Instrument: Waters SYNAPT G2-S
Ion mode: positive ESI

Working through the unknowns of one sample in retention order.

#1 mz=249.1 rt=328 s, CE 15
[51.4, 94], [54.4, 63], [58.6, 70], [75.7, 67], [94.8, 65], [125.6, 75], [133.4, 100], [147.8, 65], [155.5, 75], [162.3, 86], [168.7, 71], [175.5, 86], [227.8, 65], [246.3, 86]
Best ion formula, uncertain: C8H13N2O7+. This spectrum alone may not be enough to confirm it.

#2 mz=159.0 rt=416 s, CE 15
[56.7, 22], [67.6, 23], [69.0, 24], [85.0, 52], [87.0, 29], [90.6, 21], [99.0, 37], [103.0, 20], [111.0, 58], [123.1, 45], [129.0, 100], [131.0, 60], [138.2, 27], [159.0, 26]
Best ion formula, uncertain: C10H7O2+. This spectrum alone may not be enough to confirm it.

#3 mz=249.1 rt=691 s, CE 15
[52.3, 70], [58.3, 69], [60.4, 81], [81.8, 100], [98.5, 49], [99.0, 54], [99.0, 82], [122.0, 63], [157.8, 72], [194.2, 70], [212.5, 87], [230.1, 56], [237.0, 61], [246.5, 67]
Best ion formula, uncertain: C8H13N2O7+. This spectrum alone may not be enough to confirm it.

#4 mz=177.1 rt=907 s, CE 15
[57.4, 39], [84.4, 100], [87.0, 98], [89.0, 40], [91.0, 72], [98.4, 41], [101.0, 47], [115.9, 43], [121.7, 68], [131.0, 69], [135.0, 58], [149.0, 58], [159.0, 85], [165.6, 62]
Best ion formula, uncertain: C10H9O3+. This spectrum alone may not be enough to confirm it.

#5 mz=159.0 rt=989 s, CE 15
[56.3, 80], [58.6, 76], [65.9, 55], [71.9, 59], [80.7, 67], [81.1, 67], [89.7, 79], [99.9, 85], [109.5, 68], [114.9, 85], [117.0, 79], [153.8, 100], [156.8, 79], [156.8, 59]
Best ion formula, uncertain: C10H7O2+. This spectrum alone may not be enough to confirm it.
